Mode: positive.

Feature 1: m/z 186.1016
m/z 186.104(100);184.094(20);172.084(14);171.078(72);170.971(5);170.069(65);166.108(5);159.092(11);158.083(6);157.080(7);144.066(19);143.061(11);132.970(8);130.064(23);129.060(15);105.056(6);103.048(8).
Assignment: Ranked ion formulas (unconfirmed): C11H12N3+ (42% of fragment height). The first would be C11H11N3 as [M+H]+. Assuming C11H12N3+: fragments: 170.069 C10H8N3+, 130.064 C9H8N+. Observed at 225 s.

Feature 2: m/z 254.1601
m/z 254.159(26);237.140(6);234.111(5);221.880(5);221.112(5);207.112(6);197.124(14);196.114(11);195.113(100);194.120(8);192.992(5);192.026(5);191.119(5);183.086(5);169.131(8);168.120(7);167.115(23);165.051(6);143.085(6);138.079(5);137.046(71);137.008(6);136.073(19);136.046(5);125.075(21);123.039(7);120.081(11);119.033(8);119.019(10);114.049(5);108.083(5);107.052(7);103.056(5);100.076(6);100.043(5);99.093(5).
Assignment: Ion C11H20N5O2+, likely [M+H]+ of C11H19N5O2; structure open. Class: Carboxylic acids and derivatives. A better scan would help confirm this. (p = 0.92). Observed at 29 s.
Annotated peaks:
254.159 = C11H20N5O2+ precursor
195.113 = C10H15N2O2+ (CH5N3 lost)
183.086 = C7H11N4O2+ (C4H9N lost)
167.115 = C7H13N5+•
137.008 = C4HN4O2+ (C7H19N lost)
120.081 = C8H10N+ (C3H10N4O2 lost)
100.076 = C5H10NO+ (C6H10N4O lost)
Candidates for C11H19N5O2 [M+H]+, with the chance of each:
Verpacamide A, NC(N)=NCCCC1NC(=O)C2CCCN2C1=O, p=0.46
none of these, p=0.54

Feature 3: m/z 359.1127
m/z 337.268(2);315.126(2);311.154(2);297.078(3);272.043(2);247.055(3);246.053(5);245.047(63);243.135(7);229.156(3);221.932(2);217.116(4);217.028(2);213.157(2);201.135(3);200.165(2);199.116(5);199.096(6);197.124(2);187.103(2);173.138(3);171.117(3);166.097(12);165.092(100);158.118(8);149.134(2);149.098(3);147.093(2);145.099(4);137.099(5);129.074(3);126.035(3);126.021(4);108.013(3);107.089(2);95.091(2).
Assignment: Ion formula probably C16H23O7S+. A better scan would help confirm this. Observed at 235 s.

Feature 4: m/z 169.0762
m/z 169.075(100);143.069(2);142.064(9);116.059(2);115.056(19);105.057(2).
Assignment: Ion formula C11H9N2+; adduct and structure open. A better scan would help confirm this. Observed at 157 s.

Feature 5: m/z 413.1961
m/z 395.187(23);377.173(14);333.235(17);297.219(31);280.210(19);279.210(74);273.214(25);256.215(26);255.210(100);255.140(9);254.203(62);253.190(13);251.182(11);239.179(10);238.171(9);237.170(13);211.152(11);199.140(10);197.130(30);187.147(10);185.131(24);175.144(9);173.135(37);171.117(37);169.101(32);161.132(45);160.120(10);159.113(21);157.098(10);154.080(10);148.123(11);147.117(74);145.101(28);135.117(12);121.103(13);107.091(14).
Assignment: Precursor loses 2 H2O to 377.173. Small ions: 171.117 C13H15+, 169.101 C13H13+, 161.132 C12H17+, 147.117 C11H15+, 145.101 C11H13+, 135.117 C10H15+. Observed at 233 s.

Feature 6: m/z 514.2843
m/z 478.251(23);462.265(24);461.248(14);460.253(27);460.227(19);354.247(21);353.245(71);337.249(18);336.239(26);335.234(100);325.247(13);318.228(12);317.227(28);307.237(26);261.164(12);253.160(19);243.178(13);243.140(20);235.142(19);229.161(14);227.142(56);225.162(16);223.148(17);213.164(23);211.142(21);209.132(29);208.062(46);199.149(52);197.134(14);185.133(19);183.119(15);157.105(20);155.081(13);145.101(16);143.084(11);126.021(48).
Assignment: Tentatively 7-oxo-taurodeoxycholate, CC(CCC(=O)NCCS(=O)(=O)O)C1CCC2C3C(=O)CC4CC(O)CCC4(C)C3CC(O)C12C (C26H43NO7S, [M+H]+). (p = 0.66). Observed at 243 s.
Annotated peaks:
460.227 = C26H36O5S+•
353.245 = C24H33O2+ (C2H11NO5S lost)
335.234 = C24H31O+ (C2H13NO6S lost)
318.228 = C16H32NO5+ (C10H12O2S lost)
253.160 = C15H25OS+
243.178 = C14H27OS+
243.140 = C13H23O2S+
229.161 = C13H25OS+
227.142 = C16H19O+
225.162 = C17H21+
223.148 = C17H19+
213.164 = C16H21+
209.132 = C16H17+
208.062 = C7H14NO4S+
199.149 = C12H23S+
197.134 = C12H21S+
183.119 = C11H19S+
157.105 = C9H17S+
145.101 = C11H13+
143.084 = C11H11+
126.021 = C2H8NO3S+
Candidates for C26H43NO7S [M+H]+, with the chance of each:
7-oxo-taurodeoxycholate, CC(CCC(=O)NCCS(=O)(=O)O)C1CCC2C3C(=O)CC4CC(O)CCC4(C)C3CC(O)C12C, p=0.66
none of these, p=0.34

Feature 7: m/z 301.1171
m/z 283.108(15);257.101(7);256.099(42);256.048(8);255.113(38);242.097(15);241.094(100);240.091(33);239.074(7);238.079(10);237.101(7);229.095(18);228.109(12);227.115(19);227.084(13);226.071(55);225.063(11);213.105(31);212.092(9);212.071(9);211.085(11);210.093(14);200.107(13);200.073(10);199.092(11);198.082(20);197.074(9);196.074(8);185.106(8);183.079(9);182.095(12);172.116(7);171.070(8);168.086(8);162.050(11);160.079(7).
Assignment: Ion formula C16H17N2O4+; adduct and structure open. A better scan would help confirm this. Observed at 199 s.

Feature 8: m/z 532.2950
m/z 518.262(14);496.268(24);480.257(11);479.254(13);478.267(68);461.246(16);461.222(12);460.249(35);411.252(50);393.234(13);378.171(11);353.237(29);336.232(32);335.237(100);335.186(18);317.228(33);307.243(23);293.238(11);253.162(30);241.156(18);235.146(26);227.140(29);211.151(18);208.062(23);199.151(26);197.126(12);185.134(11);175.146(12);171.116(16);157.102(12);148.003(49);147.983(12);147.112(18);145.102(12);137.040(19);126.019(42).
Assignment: Ion C26H46NO8S+, likely [M+H]+ of C26H45NO8S; structure open. A better scan would help confirm this. (p = 0.78). Observed at 240 s.
Annotated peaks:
496.268 = C26H42NO6S+ (2 H2O lost)
460.249 = C26H38NO4S+ (H8O4 lost)
411.252 = C23H39O4S+ (C3H7NO4 lost)
335.186 = C16H31O5S+ (C10H15NO3 lost)
317.228 = C21H33S+
307.243 = C20H35S+
235.146 = C18H19+
211.151 = C13H23S+
208.062 = C7H14NO4S+
199.151 = C12H23S+
185.134 = C11H21S+
171.116 = C13H15+

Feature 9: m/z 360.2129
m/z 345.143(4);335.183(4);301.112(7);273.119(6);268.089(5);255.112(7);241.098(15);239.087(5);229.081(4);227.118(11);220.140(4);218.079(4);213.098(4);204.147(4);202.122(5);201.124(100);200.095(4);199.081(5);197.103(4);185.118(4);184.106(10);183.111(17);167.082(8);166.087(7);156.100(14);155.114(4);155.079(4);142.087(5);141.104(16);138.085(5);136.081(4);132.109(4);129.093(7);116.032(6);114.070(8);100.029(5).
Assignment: Ion C16H30N3O6+, likely [M+H]+ of C16H29N3O6; structure open. Class: Polypeptides. A better scan would help confirm this. (p = 0.88). Observed at 182 s.
Annotated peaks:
229.081 = C9H13N2O5+ (C7H17NO lost)
227.118 = C14H15N2O+ (C2H15NO5 lost)
202.122 = C13H16NO+ (C3H14N2O5 lost)
201.124 = C9H17N2O3+ (C7H13NO3 lost)
184.106 = C8H14N3O2+ (C8H16O4 lost)
183.111 = C9H15N2O2+ (C7H15NO4 lost)
156.100 = C8H14NO2+
142.087 = C7H12NO2+
Candidates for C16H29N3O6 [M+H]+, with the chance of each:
Asp-Ile-Ile, CCC(C)C(NC(=O)C(NC(=O)C(N)CC(=O)O)C(C)CC)C(=O)O, p=0.09
Asp-Leu-Ile, CCC(C)C(NC(=O)C(CC(C)C)NC(=O)C(N)CC(=O)O)C(=O)O, p=0.06
Asp-Leu-Leu, CC(C)CC(NC(=O)C(CC(C)C)NC(=O)C(N)CC(=O)O)C(=O)O, p=0.06
Asp-Ile-Leu, CCC(C)C(NC(=O)C(N)CC(=O)O)C(=O)NC(CC(C)C)C(=O)O, p=0.06
none of these, p=0.73

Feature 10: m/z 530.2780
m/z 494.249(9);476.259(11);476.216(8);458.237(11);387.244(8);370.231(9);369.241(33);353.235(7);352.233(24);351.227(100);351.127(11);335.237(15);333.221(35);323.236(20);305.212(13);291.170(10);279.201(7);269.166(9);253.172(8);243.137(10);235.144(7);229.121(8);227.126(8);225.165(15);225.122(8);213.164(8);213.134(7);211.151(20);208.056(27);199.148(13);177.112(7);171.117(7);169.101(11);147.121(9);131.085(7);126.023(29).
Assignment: Ion C26H44NO8S+, likely [M+H]+ of C26H43NO8S; structure open. Class: Steroids and steroid derivatives. (p = 0.94). Observed at 234 s.
Annotated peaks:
476.259 = C26H38NO7+ (H6OS lost)
458.237 = C26H36NO4S+ (H8O4 lost)
369.241 = C24H33O3+ (C2H11NO5S lost)
323.236 = C23H31O+
243.137 = C16H19O2+
229.121 = C15H17O2+
227.126 = C12H19O4+
225.165 = C14H25S+
213.164 = C16H21+
211.151 = C13H23S+
199.148 = C15H19+
177.112 = C8H17O4+
171.117 = C13H15+
169.101 = C13H13+
131.085 = C10H11+
Candidates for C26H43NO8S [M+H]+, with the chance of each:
CC(C=CC(=O)NCCS(=O)(=O)O)C1CCC2C3C(O)C(O)C4CC(O)CCC4(C)C3CC(O)C12C, p=0.16
none of these, p=0.84

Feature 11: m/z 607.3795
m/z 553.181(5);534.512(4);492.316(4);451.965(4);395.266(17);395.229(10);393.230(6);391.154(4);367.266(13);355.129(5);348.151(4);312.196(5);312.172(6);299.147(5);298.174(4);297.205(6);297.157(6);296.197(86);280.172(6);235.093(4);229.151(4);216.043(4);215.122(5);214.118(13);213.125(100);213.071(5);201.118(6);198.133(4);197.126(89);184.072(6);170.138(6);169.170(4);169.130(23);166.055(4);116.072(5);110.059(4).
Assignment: [M+H]+ of C30H50N6O7; a weak lead is CC(C)C(NC(=O)C1CCCN1)C(=O)NC(C(=O)NC(C(=O)N1CCCC1C(=O)N1CCCC1C(=O)O)C(C)C)C(C)C or something close to it. Class: Polypeptides. (p = 0.61). Observed at 181 s.
Annotated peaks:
492.316 = C25H42N5O5+ (C5H9NO2 lost)
395.229 = C19H31N4O5+
348.151 = C12H22N5O7+
312.196 = C20H26NO2+
312.172 = C23H22N+
298.174 = C14H24N3O4+
297.157 = C18H21N2O2+
214.118 = C9H16N3O3+
198.133 = C8H16N5O+
197.126 = C8H15N5O+•
170.138 = C7H16N5+
169.170 = C10H21N2+
Candidates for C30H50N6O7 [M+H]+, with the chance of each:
CC(C)C(NC(=O)C1CCCN1)C(=O)NC(C(=O)NC(C(=O)N1CCCC1C(=O)N1CCCC1C(=O)O)C(C)C)C(C)C, p=0.61
CC(C)C(N)C(=O)N1CCCC1C(=O)NC(C(=O)NC(C(=O)N1CCCC1C(=O)N1CCCC1C(=O)O)C(C)C)C(C)C (in silico), p=0.04
none of these, p=0.35

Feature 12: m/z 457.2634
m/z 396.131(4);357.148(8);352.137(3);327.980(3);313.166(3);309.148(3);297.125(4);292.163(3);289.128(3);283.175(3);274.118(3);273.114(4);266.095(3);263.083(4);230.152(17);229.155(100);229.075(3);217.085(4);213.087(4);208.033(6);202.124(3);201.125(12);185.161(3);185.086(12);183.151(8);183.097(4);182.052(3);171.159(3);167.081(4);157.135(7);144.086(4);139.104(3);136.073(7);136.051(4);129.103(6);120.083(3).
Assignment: Ion formula probably C21H37N4O7+. (p = 0.59). Observed at 175 s.
Annotated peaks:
230.152 = C15H20NO+
229.155 = C14H19N3+•
208.033 = C8H6N3O4+
183.097 = C5H15N2O5+
Candidates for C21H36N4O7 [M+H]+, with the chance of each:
CCC(C)C(NC(=O)C1CCCN1C(=O)C(CCC(=O)O)NC(=O)C(N)C(C)C)C(=O)O, p=0.16
CCC(C)C(NC(=O)C1CCCN1C(=O)C(NC(=O)C(N)CC(=O)O)C(C)CC)C(=O)O (in silico), p=0.06
none of these, p=0.78

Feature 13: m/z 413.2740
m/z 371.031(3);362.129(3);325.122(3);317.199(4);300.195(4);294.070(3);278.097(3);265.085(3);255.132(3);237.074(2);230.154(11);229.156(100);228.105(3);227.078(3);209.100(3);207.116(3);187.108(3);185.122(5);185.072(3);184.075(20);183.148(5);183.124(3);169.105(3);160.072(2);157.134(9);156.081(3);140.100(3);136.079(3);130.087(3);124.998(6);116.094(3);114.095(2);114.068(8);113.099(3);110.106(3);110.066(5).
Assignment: Ion formula probably C20H37N4O5+. A better scan would help confirm this. Observed at 179 s.

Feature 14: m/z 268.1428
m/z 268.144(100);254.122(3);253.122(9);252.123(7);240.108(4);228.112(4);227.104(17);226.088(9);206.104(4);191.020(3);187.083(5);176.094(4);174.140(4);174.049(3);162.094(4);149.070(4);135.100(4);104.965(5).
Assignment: Ion formula C16H18N3O+; adduct and structure open. A better scan would help confirm this. Observed at 154 s.

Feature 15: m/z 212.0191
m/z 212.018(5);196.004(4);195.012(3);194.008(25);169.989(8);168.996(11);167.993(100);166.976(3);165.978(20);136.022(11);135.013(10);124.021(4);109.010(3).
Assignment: Likely 2-(1,3-benzothiazol-2-ylsulfanyl)ethanol, OCCSc1nc2ccccc2s1 (C9H9NOS2, [M+H]+). Class: Benzothiazoles. (p = 0.73). Observed at 246 s.
Annotated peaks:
212.018 = C9H10NOS2+ precursor
194.008 = C9H8NS2+ (H2O lost)
167.993 = C7H6NS2+ (C2H4O lost)
165.978 = C7H4NS2+ (C2H6O lost)
Candidates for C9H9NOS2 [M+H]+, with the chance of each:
2-(1,3-benzothiazol-2-ylsulfanyl)ethanol, OCCSc1nc2ccccc2s1, p=0.73
1-(1,3-benzothiazol-2-ylsulfanyl)ethanol, CC(O)Sc1nc2ccccc2s1, p=0.03
2-(2,1-benzothiazol-3-ylsulfanyl)ethanol, OCCSc1snc2ccccc12, p=0.03
none of these, p=0.21

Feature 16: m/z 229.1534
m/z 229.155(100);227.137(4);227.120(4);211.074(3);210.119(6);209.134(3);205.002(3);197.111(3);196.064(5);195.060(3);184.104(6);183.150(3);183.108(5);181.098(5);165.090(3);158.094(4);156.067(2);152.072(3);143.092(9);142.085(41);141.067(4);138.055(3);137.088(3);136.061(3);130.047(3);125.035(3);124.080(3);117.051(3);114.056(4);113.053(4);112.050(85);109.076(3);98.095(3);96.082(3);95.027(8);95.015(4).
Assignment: Ion formula probably C11H21N2O3+. A better scan would help confirm this. Observed at 22 s.

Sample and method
Source given for the study: animalia
Acquired on: maXis
Preparation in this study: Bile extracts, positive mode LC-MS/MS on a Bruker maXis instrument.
Material: bile
Method: positive mode LC-MS/MS, maXis
Data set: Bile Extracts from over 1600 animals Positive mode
Tags: Bile Acids, Animals, Bile Salts
